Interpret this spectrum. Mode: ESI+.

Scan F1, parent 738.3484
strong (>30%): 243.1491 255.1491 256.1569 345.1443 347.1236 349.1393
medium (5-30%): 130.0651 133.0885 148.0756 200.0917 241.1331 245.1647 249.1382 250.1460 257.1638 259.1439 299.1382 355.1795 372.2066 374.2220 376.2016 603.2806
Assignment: Fragments with one fitting formula: 130.0651 C9H8N+. Eluted at 4.9 min.

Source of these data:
Source given for the study: environmental samples
Instrument: Q Exactive
Study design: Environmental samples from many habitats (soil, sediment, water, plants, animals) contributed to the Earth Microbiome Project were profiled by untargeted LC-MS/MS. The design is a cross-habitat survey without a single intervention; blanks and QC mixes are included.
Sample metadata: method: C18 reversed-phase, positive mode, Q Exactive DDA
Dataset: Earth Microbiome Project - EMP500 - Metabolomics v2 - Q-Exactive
